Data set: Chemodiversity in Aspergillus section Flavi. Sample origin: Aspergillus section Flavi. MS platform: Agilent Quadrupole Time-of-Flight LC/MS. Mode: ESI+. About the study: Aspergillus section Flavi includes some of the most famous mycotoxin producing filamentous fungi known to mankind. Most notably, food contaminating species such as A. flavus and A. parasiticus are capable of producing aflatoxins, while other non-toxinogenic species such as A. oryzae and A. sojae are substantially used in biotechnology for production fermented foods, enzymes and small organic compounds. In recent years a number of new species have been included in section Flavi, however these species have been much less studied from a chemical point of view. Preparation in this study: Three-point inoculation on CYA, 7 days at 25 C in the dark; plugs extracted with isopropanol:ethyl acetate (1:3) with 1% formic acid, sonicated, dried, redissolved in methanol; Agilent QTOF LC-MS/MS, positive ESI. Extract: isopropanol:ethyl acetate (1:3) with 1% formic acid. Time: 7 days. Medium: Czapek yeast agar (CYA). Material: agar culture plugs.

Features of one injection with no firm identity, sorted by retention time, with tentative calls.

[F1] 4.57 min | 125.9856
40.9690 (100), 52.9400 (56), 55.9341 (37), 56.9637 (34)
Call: Reads as inorganic or metal-containing ion. Confidence 0.65.

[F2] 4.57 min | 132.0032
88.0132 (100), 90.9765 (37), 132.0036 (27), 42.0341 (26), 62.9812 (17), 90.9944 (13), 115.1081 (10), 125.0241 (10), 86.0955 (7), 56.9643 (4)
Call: Reads as inorganic or metal-containing ion. This scan alone may not settle the call. Confidence 0.78.

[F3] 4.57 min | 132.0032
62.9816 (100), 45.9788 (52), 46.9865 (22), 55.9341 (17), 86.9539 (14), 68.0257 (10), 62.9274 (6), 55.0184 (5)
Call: Reads as inorganic or metal-containing ion. Confidence 0.80.

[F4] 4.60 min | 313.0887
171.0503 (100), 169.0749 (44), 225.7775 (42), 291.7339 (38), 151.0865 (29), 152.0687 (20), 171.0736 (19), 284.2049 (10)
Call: Best ion formula, uncertain: C12H18NaO8+. This scan alone may not settle the call. Much of the strong signal is not assigned to this ion.

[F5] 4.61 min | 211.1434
70.0650 (100, C4H8N+), 44.0491 (21, C2H6N+), 72.0437 (16, C3H6NO+), 43.0538 (8, C3H7+), 98.0595 (7, C5H8NO+), 68.0497 (6, C4H6N+)
Call: Tentatively Cyclo(proline-leucine), CC(C)CC1NC(=O)C2CCCN2C1=O or a related isomer (C11H18N2O2, [M+H]+). Class: Carboxylic acids and derivatives. Confidence 0.64.
Ranked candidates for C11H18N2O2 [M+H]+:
  Cyclo(proline-leucine), CC(C)CC1NC(=O)C2CCCN2C1=O, p=64%
  CC(C)C1C(=O)N2CCCC2C(=O)N1C, p=4%
  none of these, p=32%

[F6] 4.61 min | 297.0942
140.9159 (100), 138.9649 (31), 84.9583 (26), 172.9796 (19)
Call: Best ion formula, uncertain: C12H18NaO7+. Another ion of the same compound would help confirm this. Much of the strong signal is not assigned to this ion.

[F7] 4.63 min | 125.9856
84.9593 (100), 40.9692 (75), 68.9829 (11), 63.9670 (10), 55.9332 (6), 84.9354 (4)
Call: Reads as inorganic or metal-containing ion. Confidence 0.80.

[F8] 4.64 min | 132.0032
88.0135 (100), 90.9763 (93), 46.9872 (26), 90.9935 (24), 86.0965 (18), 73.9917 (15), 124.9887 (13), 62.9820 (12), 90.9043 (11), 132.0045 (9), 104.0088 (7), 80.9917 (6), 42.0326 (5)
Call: Reads as salt cluster ion (C3H4NO2Na2+). This scan alone may not settle the call. Confidence 0.95.

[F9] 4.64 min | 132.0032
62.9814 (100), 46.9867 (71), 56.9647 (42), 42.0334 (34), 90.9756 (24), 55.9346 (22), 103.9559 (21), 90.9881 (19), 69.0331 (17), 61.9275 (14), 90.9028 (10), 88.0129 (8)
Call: Reads as inorganic or metal-containing ion. Confidence 0.80.

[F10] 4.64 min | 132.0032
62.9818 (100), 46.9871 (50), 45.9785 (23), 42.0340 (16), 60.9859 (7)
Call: Reads as inorganic or metal-containing ion. Confidence 0.80.

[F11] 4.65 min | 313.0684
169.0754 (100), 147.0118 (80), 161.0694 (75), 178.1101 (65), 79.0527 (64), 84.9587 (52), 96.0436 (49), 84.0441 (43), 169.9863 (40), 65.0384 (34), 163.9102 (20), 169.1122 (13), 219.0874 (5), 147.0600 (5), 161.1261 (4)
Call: Small ions: 84.0441 C4H6NO+, 65.0384 C5H5+. Commonly read as 84.0441 (glutamate or glutamine fragment), though other structures fit. Formula: undetermined. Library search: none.

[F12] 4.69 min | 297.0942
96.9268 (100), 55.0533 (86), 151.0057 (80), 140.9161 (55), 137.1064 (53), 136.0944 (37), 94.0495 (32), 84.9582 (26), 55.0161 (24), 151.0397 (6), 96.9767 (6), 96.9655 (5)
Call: Best ion formula, uncertain: C12H18NaO7+. Another ion of the same compound would help confirm this. Much of the strong signal is not assigned to this ion.

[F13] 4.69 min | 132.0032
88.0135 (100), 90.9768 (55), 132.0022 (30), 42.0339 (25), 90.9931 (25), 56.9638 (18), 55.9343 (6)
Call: Reads as salt cluster ion (C3H4NO2Na2+). This scan alone may not settle the call. Confidence 0.95.

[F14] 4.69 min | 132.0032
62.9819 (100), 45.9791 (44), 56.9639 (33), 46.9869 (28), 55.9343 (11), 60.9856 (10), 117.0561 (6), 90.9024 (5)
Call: Reads as inorganic or metal-containing ion. Confidence 0.80.

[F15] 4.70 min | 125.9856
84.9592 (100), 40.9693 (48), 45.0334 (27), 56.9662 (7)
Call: Reads as inorganic or metal-containing ion. Confidence 0.80.

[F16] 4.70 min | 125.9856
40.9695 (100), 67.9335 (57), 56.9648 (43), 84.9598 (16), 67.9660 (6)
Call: Reads as inorganic or metal-containing ion. Confidence 0.80.

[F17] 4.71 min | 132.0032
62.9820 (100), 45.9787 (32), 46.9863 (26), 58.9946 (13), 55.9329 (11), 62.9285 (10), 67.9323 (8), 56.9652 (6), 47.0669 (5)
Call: Reads as inorganic or metal-containing ion. Confidence 0.80.

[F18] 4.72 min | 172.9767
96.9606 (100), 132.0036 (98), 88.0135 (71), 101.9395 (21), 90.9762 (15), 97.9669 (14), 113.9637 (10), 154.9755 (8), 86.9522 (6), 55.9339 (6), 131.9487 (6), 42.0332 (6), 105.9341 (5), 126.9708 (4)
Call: Reads as inorganic or metal-containing ion. Confidence 0.80.

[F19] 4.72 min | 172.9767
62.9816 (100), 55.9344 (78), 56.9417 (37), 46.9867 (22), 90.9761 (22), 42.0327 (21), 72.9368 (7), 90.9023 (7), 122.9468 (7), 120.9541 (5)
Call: Reads as inorganic or metal-containing ion. Confidence 0.80.

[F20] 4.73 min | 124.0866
42.0335 (100, C2H4N+ (loss of C4H6N2)), 83.0590 (35), 67.9342 (19), 55.9326 (12)
Call: The ion is C6H10N3+. This scan alone may not settle the call. Confidence 0.96.

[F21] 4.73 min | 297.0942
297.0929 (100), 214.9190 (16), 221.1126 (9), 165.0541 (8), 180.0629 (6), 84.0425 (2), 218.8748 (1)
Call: Best ion formula, uncertain: C12H18NaO7+. Another ion of the same compound would help confirm this.

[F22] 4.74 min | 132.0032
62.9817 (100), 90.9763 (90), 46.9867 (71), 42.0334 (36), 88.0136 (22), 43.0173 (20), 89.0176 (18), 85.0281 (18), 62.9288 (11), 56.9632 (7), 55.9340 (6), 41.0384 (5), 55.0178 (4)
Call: Reads as inorganic or metal-containing ion. Confidence 0.80.
